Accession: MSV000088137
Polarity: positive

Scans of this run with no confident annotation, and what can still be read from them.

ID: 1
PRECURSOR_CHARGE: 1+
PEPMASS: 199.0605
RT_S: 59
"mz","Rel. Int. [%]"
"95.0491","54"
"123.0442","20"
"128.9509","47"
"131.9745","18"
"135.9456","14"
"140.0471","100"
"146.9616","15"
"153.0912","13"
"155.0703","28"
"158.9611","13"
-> Tentatively Syringic acid, COc1cc(C(=O)O)cc(OC)c1O or a related isomer (C9H10O5, [M+H]+). Confidence 0.52.
Candidates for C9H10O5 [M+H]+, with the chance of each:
Syringic acid, COc1cc(C(=O)O)cc(OC)c1O, p=13%
3-Hydroxy-4,5-dimethoxybenzoic acid, COc1cc(C(=O)O)cc(O)c1OC, p=12%
none of these, p=75%
Assigned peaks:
95.0491 C6H7O+
123.0442 C7H7O2+ (C2H4O3 lost)
140.0471 C7H8O3+•
155.0703 C8H11O3+ (CO2 lost)

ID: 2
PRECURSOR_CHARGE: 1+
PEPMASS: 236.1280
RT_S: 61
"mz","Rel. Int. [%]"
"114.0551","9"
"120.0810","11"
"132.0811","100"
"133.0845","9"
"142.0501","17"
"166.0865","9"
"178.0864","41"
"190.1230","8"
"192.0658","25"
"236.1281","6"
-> [M+H]+ of C13H17NO3; best candidate, uncertain: 2-(3-oxobutylamino)-3-phenylpropanoic acid, CC(=O)CCNC(Cc1ccccc1)C(=O)O. Confidence 0.55.
Candidates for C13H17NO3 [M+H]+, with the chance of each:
2-(3-oxobutylamino)-3-phenylpropanoic acid, CC(=O)CCNC(Cc1ccccc1)C(=O)O, p=55%
none of these, p=45%
Assigned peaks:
114.0551 C5H8NO2+
120.0810 C8H10N+
132.0811 C9H10N+
142.0501 C6H8NO3+ (C7H10 lost)
166.0865 C9H12NO2+ (C4H6O lost)
178.0864 C10H12NO2+ (C3H6O lost)
190.1230 C12H16NO+ (CH2O2 lost)
192.0658 C10H10NO3+ (C3H8 lost)
236.1281 C13H18NO3+ precursor

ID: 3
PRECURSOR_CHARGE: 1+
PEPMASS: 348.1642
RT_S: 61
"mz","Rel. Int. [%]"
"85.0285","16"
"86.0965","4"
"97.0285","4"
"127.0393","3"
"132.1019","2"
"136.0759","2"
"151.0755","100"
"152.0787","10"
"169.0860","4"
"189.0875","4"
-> [M+NH4]+ of C15H22O8; probably COc1cc(CCO)ccc1OC1OC(CO)C(O)C(O)C1O or a near isomer. Confidence 0.79.
Candidates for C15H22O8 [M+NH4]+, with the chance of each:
COc1cc(CCO)ccc1OC1OC(CO)C(O)C(O)C1O, p=12%
COc1cc(CCOC2OC(CO)C(O)C(O)C2O)ccc1O, p=8%
COc1ccc(CCO)cc1OC1OC(CO)C(O)C(O)C1O (in silico), p=3%
none of these, p=77%
Assigned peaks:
85.0285 C4H5O2+
97.0285 C5H5O2+
151.0755 C9H11O2+

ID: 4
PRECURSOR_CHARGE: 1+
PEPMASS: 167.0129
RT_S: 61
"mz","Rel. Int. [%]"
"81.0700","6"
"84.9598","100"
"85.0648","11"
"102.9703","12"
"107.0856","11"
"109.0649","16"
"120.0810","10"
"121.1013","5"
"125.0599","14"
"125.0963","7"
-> Reads as calcium adduct ion (CaC5H7N2O2+). Confidence 0.54.

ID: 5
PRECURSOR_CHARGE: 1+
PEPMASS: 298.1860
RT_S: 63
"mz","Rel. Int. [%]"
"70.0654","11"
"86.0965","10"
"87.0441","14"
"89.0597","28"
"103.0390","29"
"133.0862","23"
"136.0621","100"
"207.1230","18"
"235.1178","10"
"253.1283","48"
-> Ion formula C12H28NO7+; adduct and structure open. A better scan would help confirm this. Confidence 0.93.
Assigned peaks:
87.0441 C4H7O2+
89.0597 C4H9O2+
103.0390 C4H7O3+
133.0862 C6H13O3+
207.1230 C9H19O5+ (C3H9NO2 lost)
235.1178 C10H19O6+ (C2H9NO lost)
253.1283 C10H21O7+ (C2H7N lost)

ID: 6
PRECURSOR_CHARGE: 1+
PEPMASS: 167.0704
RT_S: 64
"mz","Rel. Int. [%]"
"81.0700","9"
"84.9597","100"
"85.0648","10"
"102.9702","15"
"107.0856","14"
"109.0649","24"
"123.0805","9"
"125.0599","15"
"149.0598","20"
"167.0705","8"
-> Likely formula C9H10O3 ([M+H]+, ion C9H11O3+). Much of the strong signal is not assigned to this ion.

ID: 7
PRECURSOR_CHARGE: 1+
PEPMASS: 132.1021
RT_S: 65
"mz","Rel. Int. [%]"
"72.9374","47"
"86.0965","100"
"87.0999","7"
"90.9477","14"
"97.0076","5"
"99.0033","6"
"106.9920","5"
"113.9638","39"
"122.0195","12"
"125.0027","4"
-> Likely formula C6H13NO2 ([M+H]+, ion C6H14NO2+). Much of the strong signal is not assigned to this ion.

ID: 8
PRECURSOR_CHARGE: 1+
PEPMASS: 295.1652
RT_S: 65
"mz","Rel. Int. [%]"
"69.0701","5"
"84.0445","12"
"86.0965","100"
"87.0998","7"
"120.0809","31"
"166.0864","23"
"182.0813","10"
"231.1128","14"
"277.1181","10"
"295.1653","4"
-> Tentatively H-Leu-Tyr-OH, CC(C)CC(N)C(=O)NC(Cc1ccc(O)cc1)C(=O)O or a related isomer (C15H22N2O4, [M+H]+). Confidence 0.55.
Candidates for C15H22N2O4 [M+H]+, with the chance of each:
H-Leu-Tyr-OH, CC(C)CC(N)C(=O)NC(Cc1ccc(O)cc1)C(=O)O, p=55%
Ile-Tyr, CCC(C)C(N)C(=O)NC(Cc1ccc(O)cc1)C(=O)O, p=11%
none of these, p=34%
Assigned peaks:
69.0701 C5H9+
84.0445 C4H6NO+
86.0965 C5H12N+
120.0809 C8H10N+
166.0864 C9H12NO2+
182.0813 C9H12NO3+
231.1128 C13H15N2O2+ (C2H8O2 lost)
295.1653 C15H23N2O4+ precursor

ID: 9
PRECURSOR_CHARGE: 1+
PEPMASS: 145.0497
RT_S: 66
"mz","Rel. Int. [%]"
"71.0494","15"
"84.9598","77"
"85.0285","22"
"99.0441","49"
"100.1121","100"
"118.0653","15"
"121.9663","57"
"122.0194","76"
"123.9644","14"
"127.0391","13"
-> Ion formula C6H9O4+; adduct and structure open. Much of the strong signal is not assigned to this ion.

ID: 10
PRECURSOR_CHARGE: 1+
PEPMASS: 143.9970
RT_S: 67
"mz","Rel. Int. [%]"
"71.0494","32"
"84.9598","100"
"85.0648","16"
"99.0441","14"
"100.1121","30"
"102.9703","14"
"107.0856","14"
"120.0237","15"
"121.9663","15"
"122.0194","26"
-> Not annotated.

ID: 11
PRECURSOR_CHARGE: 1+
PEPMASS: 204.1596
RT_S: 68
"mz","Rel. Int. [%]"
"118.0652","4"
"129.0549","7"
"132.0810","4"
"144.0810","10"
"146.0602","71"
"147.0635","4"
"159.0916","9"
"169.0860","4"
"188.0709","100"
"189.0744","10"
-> Ion formula C10H22NO3+; adduct and structure open. A better scan would help confirm this. Much of the strong signal is not assigned to this ion.

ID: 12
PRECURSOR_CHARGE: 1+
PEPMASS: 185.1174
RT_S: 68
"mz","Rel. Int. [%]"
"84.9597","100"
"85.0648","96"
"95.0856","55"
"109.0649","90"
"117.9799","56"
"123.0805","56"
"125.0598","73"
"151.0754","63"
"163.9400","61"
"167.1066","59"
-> Precursor loses H2O to 167.1066. Fragments with one fitting formula: 125.0598 C7H9O2+, 123.0805 C8H11O+, 109.0649 C7H9O+, 95.0856 C7H11+, 85.0648 C5H9O+.

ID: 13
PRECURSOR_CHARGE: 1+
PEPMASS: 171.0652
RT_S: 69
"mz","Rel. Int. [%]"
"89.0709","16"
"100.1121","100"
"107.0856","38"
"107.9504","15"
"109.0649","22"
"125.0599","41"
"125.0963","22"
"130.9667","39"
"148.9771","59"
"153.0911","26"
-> Likely formula C8H10O4 ([M+H]+, ion C8H11O4+). Much of the strong signal is not assigned to this ion.

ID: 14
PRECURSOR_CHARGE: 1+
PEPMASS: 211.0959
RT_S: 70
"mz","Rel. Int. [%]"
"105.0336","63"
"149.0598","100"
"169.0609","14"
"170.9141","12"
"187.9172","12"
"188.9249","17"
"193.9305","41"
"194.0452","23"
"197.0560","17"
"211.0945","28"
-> [M+H]+ of C11H14O4; best candidate, uncertain: 2-(2-Hydroxyethoxy)ethyl benzoate, O=C(OCCOCCO)c1ccccc1. Confidence 0.50.
Candidates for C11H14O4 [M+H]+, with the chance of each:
2-(2-Hydroxyethoxy)ethyl benzoate, O=C(OCCOCCO)c1ccccc1, p=50%
none of these, p=50%
Assigned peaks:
105.0336 C7H5O+
149.0598 C9H9O2+ (C2H6O2 lost)
211.0945 C11H15O4+ precursor

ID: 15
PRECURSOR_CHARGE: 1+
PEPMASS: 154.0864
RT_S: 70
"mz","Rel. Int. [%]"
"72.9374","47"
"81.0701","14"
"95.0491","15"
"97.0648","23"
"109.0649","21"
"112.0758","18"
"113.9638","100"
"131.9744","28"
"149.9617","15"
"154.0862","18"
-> Tentative composition C8H12NO2+. Much of the strong signal is not assigned to this ion.

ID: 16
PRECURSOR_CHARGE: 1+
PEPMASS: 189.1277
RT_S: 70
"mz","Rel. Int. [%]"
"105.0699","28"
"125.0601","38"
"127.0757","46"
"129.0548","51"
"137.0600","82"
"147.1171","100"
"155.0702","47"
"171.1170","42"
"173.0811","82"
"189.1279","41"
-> Tentative composition C13H17O+. Much of the strong signal is not assigned to this ion.

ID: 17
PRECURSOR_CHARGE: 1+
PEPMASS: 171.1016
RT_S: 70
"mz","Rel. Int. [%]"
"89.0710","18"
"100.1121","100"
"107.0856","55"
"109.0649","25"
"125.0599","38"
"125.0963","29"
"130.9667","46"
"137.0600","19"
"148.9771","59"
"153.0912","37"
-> Likely formula C9H14O3 ([M+H]+, ion C9H15O3+).

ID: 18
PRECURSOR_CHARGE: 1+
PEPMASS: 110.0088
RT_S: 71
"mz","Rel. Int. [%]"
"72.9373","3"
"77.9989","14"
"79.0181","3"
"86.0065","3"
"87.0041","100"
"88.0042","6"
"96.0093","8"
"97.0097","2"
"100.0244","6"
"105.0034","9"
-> Reads as magnesium adduct ion (MgC3H4NO2+). Confidence 0.94.

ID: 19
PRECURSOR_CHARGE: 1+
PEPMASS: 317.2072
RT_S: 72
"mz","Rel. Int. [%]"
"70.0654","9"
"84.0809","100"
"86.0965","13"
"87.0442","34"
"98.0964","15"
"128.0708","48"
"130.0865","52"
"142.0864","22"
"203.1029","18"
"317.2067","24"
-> Likely formula C15H28N2O5 ([M+H]+, ion C15H29N2O5+). Class: Carboxylic acids and derivatives. Confidence 0.85.
Assigned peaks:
70.0654 C4H8N+
84.0809 C5H10N+
86.0965 C5H12N+
87.0442 C4H7O2+
98.0964 C6H12N+
128.0708 C6H10NO2+
130.0865 C6H12NO2+
142.0864 C7H12NO2+
203.1029 C8H15N2O4+
317.2067 C15H29N2O5+ precursor

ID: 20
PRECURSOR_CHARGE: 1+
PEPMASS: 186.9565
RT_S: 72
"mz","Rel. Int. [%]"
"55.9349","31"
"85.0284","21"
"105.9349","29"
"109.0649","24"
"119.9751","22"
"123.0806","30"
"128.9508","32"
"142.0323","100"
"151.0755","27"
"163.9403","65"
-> Likely inorganic or metal-containing ion. Confidence 0.80.

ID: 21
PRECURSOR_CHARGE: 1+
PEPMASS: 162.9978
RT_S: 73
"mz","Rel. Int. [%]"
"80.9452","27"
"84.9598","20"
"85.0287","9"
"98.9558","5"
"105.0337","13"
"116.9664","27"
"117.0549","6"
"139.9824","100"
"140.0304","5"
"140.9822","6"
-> Likely inorganic or metal-containing ion. Confidence 0.80.

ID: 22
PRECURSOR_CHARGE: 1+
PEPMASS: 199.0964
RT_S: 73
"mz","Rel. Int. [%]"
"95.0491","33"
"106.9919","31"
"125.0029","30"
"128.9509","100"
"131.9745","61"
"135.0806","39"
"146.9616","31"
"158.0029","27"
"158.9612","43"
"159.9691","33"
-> Precursor loses CH2O2 + H2O to 135.0806. Fragments with one fitting formula: 135.0806 C9H11O+, 95.0491 C6H7O+.

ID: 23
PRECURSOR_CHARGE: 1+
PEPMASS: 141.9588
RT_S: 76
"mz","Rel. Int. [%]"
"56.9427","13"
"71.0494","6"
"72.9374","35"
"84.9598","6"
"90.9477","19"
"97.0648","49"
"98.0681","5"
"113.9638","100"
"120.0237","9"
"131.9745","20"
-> Reads as iron adduct ion (FeC3H4NO2+). Confidence 0.97.

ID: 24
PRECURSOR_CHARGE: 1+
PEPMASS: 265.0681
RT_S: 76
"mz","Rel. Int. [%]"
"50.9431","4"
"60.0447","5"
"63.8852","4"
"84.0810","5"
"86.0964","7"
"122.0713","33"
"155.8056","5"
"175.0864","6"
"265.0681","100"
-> Fragments with one fitting formula: 122.0713 C6H8N3+, 86.0964 C5H12N+, 84.0810 C5H10N+, 60.0447 C2H6NO+. Commonly read as 86.0964 (leucine or isoleucine immonium), 84.0810 (lysine or pipecolate immonium), though other structures fit.

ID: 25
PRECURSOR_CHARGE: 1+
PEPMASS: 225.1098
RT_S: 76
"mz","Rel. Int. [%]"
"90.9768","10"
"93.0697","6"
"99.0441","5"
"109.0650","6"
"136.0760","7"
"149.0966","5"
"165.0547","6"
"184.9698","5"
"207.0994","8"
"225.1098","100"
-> Tentative composition C10H18NaO4+. A better scan would help confirm this.

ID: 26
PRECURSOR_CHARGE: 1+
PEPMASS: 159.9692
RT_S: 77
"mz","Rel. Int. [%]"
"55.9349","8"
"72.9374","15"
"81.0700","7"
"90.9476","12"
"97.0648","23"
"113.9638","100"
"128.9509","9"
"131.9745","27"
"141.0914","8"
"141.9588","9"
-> Likely inorganic or metal-containing ion. Confidence 0.80.

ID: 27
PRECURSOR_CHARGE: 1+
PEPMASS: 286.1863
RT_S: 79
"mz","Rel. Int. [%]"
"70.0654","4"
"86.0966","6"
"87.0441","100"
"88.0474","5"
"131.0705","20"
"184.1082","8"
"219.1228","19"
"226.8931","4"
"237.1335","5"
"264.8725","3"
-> Tentative composition C11H28NO7+. Confidence 0.71.
Candidates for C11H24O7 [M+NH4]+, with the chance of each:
COC(O)COCCOCCOCCOCCO, p=15%
none of these, p=85%
Assigned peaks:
87.0441 C4H7O2+
131.0705 C6H11O3+
219.1228 C10H19O5+ (CH9NO2 lost)
237.1335 C10H21O6+ (CH7NO lost)

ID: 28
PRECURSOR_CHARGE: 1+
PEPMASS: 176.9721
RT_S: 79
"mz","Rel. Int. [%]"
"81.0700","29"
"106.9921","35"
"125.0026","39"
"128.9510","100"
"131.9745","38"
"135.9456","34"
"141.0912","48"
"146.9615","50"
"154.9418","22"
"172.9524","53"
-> Likely inorganic or metal-containing ion. Confidence 0.80.

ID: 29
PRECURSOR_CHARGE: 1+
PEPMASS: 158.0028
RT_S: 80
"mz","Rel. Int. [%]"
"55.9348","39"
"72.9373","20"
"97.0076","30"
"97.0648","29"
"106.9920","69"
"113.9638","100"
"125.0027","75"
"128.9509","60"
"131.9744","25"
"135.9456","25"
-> Reads as iron adduct ion (FeC5H10O2+). Confidence 0.97.

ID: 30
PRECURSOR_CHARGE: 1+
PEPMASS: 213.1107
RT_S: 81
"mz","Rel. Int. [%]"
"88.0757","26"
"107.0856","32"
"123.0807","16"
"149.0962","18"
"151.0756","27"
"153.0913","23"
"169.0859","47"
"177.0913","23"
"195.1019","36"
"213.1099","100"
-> Fragments with one fitting formula: 153.0913 C9H13O2+, 151.0756 C9H11O2+, 149.0962 C10H13O+, 123.0807 C8H11O+, 107.0856 C8H11+, 88.0757 C4H10NO+.

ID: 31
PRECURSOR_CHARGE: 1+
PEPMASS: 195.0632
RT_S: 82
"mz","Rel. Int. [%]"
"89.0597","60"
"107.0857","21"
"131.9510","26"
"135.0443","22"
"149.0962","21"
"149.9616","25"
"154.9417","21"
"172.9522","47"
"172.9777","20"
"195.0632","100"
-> Ion formula C8H12NaO4+; adduct and structure open. This ion alone may not settle the call.

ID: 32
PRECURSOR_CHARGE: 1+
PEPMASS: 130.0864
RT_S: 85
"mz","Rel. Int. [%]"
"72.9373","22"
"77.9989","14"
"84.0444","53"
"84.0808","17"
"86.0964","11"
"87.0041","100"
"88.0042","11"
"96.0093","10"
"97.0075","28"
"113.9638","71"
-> Likely formula C6H11NO2 ([M+H]+, ion C6H12NO2+). Much of the strong signal is not assigned to this ion.

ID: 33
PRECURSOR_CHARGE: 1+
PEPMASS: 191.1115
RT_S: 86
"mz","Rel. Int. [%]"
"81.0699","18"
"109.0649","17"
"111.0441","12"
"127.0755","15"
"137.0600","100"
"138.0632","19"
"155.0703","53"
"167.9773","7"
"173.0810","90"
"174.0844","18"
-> Tentative composition C8H16NO4+. What was isolated is the M+1 isotope of that ion. Confidence 0.69.

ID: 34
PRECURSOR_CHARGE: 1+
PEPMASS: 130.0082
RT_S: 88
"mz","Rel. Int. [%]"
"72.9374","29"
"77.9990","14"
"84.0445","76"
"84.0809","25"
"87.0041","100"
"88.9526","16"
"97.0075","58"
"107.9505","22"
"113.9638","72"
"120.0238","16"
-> Unknown.
